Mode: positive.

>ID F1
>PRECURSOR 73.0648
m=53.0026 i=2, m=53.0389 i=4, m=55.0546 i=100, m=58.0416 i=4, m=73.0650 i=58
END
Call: Ion C4H9O+, likely [M+H]+ of C4H8O; structure open. Likely class: Organooxygen compounds. (p = 0.95). tR 1.5 min.
Possible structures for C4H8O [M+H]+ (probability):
  Butanone, CCC(C)=O, p=0.47
  2-methylpropanal, CC(C)C=O, p=0.11
  not listed, p=0.42

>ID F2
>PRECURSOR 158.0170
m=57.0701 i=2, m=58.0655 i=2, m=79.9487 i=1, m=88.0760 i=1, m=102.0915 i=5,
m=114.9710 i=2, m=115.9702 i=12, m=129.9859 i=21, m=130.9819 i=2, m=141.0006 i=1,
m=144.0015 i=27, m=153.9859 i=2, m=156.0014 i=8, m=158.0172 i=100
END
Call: Reads as metal adduct ion. (p = 0.65). tR 1.5 min.

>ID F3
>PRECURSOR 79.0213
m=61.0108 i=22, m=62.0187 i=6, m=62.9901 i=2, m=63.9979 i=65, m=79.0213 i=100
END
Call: Dimethyl sulfoxide, C[S+](C)[O-]; C2H6OS, [M+H]+. No standard was run. (p = 0.90). tR 1.5 min.
Possible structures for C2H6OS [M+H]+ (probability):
  Dimethyl sulfoxide, C[S+](C)[O-], p=0.90
  not listed, p=0.10

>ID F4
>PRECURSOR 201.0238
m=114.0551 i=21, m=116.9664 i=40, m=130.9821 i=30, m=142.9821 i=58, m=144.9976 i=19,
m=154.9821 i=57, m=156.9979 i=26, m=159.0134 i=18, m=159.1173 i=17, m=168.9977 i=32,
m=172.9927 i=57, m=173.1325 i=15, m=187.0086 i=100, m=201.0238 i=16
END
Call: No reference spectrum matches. Formula: undetermined. Losses from the precursor: C2H4 to 172.9927, CH4O to 168.9977, C2H2O to 159.0134, C2H6O to 154.9821. tR 1.5 min.

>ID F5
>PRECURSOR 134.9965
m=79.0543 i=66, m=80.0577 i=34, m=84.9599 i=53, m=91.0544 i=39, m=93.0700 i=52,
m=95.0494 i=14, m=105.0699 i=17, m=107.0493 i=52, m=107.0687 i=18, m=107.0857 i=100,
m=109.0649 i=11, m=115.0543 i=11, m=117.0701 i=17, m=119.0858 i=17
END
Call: Reads as calcium adduct ion (CaC3H6NONa+). This scan alone may not settle the call. (p = 0.82). tR 1.5 min.

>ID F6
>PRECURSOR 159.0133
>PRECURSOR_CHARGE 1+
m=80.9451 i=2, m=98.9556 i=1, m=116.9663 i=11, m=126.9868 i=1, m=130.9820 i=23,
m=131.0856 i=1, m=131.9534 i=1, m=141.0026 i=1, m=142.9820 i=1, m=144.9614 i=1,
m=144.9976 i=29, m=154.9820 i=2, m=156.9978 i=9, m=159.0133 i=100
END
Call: Reads as inorganic or metal-containing ion. This scan alone may not settle the call. (p = 0.78). tR 1.5 min.

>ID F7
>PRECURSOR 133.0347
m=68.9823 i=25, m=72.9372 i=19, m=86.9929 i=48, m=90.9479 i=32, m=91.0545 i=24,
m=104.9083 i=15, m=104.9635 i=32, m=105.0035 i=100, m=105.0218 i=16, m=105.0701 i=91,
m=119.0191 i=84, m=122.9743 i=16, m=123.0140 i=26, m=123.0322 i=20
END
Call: Reads as magnesium adduct ion (MgC3H9O4+). (p = 0.73). tR 1.5 min.

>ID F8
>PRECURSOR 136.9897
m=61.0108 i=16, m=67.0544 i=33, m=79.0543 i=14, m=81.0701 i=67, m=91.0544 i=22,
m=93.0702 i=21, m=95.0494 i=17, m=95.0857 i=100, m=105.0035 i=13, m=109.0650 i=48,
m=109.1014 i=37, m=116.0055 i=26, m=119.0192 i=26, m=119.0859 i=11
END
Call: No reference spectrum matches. Formula: undetermined. tR 1.5 min.

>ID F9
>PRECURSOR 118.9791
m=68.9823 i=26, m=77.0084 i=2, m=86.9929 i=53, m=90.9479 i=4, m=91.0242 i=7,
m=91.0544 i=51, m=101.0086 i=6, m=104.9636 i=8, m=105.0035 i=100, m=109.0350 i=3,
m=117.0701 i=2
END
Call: Reads as iron adduct ion (FeC2H7O2+). This scan alone may not settle the call. (p = 0.95). tR 1.5 min.

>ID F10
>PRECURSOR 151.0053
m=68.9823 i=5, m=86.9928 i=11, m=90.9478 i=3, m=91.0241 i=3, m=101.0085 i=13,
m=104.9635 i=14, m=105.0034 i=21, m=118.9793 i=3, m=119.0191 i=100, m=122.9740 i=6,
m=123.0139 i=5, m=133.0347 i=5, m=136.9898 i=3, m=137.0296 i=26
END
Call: Reads as inorganic or metal-containing ion. This scan alone may not settle the call. (p = 0.78). tR 1.5 min.

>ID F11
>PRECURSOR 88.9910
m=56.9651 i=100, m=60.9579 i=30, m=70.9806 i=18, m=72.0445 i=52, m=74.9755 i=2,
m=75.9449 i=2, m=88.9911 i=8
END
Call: Reads as inorganic or metal-containing ion. (p = 0.80). tR 1.5 min.

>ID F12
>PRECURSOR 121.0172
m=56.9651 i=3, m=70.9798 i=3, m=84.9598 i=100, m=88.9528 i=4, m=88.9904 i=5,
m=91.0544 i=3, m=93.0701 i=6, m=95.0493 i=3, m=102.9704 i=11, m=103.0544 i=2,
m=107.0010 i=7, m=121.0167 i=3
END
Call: Reads as inorganic or metal-containing ion. (p = 0.80). tR 1.5 min.

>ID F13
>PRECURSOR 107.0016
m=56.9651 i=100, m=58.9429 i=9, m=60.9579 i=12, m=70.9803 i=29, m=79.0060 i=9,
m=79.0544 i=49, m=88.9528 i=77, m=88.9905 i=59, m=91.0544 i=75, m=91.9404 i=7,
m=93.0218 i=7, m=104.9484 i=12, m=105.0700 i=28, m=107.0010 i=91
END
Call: Reads as inorganic or metal-containing ion. This scan alone may not settle the call. (p = 0.78). tR 1.5 min.

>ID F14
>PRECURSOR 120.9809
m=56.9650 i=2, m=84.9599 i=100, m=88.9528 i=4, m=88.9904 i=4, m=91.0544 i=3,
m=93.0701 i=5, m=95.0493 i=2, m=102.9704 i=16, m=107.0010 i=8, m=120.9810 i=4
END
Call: Reads as calcium adduct ion (CaCH5O4+). (p = 0.56). tR 1.5 min.

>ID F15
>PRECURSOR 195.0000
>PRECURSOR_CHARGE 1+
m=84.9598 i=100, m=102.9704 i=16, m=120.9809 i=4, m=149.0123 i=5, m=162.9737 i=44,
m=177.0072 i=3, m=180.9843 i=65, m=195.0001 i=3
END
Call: Reads as inorganic or metal-containing ion. (p = 0.80). tR 1.6 min.

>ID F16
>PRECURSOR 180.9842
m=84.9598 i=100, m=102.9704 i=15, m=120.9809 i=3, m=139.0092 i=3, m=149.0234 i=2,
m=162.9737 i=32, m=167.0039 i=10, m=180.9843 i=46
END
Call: Reads as inorganic or metal-containing ion. (p = 0.80). tR 1.6 min.

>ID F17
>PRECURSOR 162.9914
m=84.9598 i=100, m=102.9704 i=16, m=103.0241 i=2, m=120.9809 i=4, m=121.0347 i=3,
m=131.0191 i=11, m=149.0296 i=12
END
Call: Reads as magnesium adduct ion (MgC3H7O4S+). (p = 0.76). tR 1.6 min.

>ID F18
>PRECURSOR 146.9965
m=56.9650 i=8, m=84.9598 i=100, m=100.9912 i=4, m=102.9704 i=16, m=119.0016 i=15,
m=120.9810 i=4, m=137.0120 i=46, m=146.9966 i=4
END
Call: Reads as calcium adduct ion (CaC3H7O4+). (p = 0.91). tR 1.6 min.

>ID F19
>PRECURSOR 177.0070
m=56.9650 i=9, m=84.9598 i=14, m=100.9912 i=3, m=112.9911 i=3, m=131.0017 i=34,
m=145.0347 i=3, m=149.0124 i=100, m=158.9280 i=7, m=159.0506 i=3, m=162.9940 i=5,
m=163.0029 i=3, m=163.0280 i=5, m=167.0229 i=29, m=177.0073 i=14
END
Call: Reads as calcium adduct ion (CaC4H9O5+). (p = 0.97). tR 1.6 min.

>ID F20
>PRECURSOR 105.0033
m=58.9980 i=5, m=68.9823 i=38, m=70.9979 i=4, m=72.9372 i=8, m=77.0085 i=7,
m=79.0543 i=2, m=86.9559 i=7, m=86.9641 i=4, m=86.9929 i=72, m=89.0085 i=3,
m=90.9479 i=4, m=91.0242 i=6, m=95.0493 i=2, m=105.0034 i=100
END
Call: Reads as magnesium adduct ion (MgCH5O4+). (p = 0.92). tR 1.6 min.

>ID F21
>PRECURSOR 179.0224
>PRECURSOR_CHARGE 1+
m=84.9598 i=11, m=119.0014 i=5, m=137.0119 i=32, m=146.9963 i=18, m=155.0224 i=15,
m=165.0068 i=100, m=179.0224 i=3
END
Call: Reads as calcium adduct ion (CaC4H11O5+). (p = 0.91). tR 1.6 min.

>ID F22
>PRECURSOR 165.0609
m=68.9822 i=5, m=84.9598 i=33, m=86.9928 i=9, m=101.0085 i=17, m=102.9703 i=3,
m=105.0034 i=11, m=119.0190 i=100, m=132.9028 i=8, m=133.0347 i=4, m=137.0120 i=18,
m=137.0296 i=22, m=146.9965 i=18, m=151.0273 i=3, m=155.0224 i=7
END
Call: Reads as magnesium adduct ion (MgC4H13O5+). This scan alone may not settle the call. (p = 0.92). tR 1.6 min.

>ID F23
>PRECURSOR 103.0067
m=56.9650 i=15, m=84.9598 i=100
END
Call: Reads as calcium adduct ion (CaC2H7O2+). (p = 0.74). tR 1.6 min.

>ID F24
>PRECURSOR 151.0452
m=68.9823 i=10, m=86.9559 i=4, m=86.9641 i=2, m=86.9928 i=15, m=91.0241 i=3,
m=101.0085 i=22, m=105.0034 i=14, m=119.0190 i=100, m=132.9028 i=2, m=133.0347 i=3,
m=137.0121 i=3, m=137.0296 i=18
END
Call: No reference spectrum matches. Formula: undetermined. Losses from the precursor: CH4O to 119.0190, C2H6O to 105.0034. tR 1.6 min.

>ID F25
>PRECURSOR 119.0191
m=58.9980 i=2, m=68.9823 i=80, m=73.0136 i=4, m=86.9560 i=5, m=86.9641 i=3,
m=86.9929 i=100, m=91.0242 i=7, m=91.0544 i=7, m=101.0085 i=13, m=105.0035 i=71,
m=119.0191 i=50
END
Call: Reads as magnesium adduct ion (MgC2H7O4+). (p = 0.95). tR 1.6 min.

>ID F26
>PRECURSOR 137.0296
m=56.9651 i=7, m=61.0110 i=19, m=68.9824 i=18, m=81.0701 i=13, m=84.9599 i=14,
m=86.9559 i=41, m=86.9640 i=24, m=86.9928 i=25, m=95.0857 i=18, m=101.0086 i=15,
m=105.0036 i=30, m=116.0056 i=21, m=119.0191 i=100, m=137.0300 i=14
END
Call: Reads as magnesium adduct ion (MgC2H9O5+). This scan alone may not settle the call. (p = 0.78). tR 1.6 min.

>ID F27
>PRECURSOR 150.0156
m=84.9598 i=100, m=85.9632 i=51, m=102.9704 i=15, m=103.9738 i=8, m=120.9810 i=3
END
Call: Reads as inorganic or metal-containing ion. (p = 0.80). tR 1.6 min.

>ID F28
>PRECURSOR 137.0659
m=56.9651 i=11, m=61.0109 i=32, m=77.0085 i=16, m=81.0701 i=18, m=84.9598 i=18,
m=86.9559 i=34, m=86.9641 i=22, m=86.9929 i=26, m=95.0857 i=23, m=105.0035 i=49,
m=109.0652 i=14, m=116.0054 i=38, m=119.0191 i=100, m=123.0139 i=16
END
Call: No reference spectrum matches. Formula: undetermined. tR 1.6 min.

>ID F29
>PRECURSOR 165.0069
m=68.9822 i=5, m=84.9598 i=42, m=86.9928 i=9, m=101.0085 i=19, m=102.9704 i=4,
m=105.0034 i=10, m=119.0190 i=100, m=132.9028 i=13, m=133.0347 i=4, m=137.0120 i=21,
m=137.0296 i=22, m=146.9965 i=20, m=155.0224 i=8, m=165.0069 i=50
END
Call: Reads as magnesium adduct ion (MgC3H9O4S+). (p = 0.66). tR 1.6 min.

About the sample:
Acquired on: Q Exactive HF
Extract: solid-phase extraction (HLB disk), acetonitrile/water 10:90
Material: river surface water
Method: LC-HRMS Q Exactive HF, positive mode
Setting: river, Luxembourg monitoring
Title: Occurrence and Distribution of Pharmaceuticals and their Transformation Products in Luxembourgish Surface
